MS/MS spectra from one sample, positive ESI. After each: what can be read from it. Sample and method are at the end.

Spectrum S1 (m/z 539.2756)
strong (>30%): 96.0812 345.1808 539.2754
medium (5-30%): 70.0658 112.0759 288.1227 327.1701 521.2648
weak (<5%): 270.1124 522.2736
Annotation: Neutral losses: H2O to 521.2648. Tentative formulas, best first: C30H39N2O7+ (score 0.89, explains 86%). Top candidate: [M+H]+ of C30H38N2O7. If C30H39N2O7+: fragments: 521.2648 C30H37N2O6+, 345.1808 C19H25N2O4+, 327.1701 C19H23N2O3+, 288.1227 C16H18NO4+, 112.0759 C6H10NO+, 96.0812 C6H10N+, 70.0658 C4H8N+. Retention 4.4 min.

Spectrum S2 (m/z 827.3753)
strong (>30%): 96.0812 [C6H10N+] 234.1125 [C13H16NO3+] 414.1910 [C23H28NO6+]
medium (5-30%): 70.0658 [C4H8N+] 191.0703 [C11H11O3+] 246.1125 [C14H16NO3+] 426.1910 [C24H28NO6+] 440.2070 [C25H30NO6+] 827.3738 [precursor]
weak (<5%): 177.0550 193.0858 232.0966 260.1288 371.1485 466.2228 [C27H32NO6+] 647.2950
Annotation: Ion formula probably C46H55N2O12+. (p = 0.51). Retention 4.4 min.

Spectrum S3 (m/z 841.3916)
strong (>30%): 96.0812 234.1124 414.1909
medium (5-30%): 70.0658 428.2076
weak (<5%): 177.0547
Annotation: By mass alone: 96.0812 C6H10N+, 70.0658 C4H8N+. Commonly read as 70.0658 (proline immonium), though other structures fit. Retention 4.4 min.

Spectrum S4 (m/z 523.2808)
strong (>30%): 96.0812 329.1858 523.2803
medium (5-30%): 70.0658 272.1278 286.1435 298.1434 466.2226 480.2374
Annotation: Tentative formulas, best first: C30H39N2O6+ (score 0.71, explains 89%). If C30H39N2O6+: peaks explained: 480.2374 C28H34NO6+, 466.2226 C27H32NO6+, 329.1858 C19H25N2O3+, 298.1434 C18H20NO3+, 286.1435 C17H20NO3+, 272.1278 C16H18NO3+, 96.0812 C6H10N+, 70.0658 C4H8N+. Retention 4.4 min.

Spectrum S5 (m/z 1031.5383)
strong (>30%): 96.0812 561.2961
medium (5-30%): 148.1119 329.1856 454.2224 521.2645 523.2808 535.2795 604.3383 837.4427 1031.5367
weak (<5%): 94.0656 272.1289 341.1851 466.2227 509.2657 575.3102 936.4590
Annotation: By mass alone: 148.1119 C10H14N+, 96.0812 C6H10N+. Retention 4.4 min.

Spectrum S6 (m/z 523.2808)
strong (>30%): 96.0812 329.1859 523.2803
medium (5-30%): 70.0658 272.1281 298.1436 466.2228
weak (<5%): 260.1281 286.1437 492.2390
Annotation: Tentative formulas, best first: C30H39N2O6+ (score 0.69, explains 89%). If C30H39N2O6+: fragments: 466.2228 C27H32NO6+, 329.1859 C19H25N2O3+, 298.1436 C18H20NO3+, 272.1281 C16H18NO3+, 96.0812 C6H10N+, 70.0658 C4H8N+. Retention 4.4 min.

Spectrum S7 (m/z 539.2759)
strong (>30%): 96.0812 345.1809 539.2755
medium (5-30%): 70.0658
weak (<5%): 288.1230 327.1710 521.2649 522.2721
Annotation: Tentative formulas, best first: C30H39N2O7+ (score 0.60, explains 89%). Top candidate: [M+H]+ of C30H38N2O7. If C30H39N2O7+: fragments: 345.1809 C19H25N2O4+, 96.0812 C6H10N+, 70.0658 C4H8N+. Retention 4.4 min.

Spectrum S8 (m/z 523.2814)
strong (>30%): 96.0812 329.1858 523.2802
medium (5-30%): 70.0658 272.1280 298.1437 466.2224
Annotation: By mass alone: 96.0812 C6H10N+. Tentative formulas, best first: C30H39N2O6+ (score 0.13, explains 88%). Retention 4.5 min.

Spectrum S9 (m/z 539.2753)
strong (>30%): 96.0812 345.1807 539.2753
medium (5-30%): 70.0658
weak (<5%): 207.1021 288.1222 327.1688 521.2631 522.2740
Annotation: Tentative formulas, best first: C30H39N2O7+ (score 0.85, explains 78%). Top candidate: [M+H]+ of C30H38N2O7. If C30H39N2O7+: fragments: 345.1807 C19H25N2O4+, 96.0812 C6H10N+, 70.0658 C4H8N+. Retention 4.5 min.

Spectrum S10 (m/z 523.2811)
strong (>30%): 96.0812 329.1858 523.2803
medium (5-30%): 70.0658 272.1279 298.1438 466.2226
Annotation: By mass alone: 96.0812 C6H10N+. Tentative formulas, best first: C30H39N2O6+ (score 0.29, explains 88%). Retention 4.5 min.

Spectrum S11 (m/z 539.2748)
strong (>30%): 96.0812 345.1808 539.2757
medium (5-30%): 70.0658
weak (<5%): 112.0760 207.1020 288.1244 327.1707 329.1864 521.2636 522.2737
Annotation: Tentative formulas, best first: C30H39N2O7+ (score 0.72, explains 90%). Top candidate: [M+H]+ of C30H38N2O7. If C30H39N2O7+: assigned ions: 345.1808 C19H25N2O4+, 329.1864 C19H25N2O3+, 96.0812 C6H10N+, 70.0658 C4H8N+. Retention 4.5 min.

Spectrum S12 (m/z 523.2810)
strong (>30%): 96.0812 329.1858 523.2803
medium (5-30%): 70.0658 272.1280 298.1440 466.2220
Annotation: By mass alone: 96.0812 C6H10N+. Tentative formulas, best first: C30H39N2O6+ (score 0.43, explains 85%). Retention 4.5 min.

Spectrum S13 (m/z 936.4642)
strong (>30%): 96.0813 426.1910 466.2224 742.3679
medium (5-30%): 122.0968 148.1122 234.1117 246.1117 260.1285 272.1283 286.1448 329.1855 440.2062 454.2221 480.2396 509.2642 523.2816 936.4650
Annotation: By mass alone: 148.1122 C10H14N+, 122.0968 C8H12N+, 96.0813 C6H10N+. Retention 4.5 min.

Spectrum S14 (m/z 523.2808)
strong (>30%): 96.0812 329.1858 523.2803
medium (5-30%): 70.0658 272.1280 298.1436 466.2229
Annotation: Tentative formulas, best first: C30H39N2O6+ (score 0.76, explains 88%). If C30H39N2O6+: fragment formulas: 466.2229 C27H32NO6+, 329.1858 C19H25N2O3+, 298.1436 C18H20NO3+, 272.1280 C16H18NO3+, 96.0812 C6H10N+, 70.0658 C4H8N+. Retention 4.5 min.

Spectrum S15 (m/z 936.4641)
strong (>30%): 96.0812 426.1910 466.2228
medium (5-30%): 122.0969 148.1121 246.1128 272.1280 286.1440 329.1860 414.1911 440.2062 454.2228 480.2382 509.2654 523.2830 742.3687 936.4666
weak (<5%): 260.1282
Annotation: By mass alone: 148.1121 C10H14N+, 122.0969 C8H12N+, 96.0812 C6H10N+. Retention 4.5 min.

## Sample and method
Organism or sample type: Areca catechu
Acquired on: Orbitrap Fusion
Study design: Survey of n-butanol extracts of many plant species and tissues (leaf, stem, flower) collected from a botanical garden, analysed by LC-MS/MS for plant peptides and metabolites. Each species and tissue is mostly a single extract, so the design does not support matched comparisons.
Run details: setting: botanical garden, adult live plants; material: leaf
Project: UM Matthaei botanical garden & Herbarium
Keywords: Plant peptides
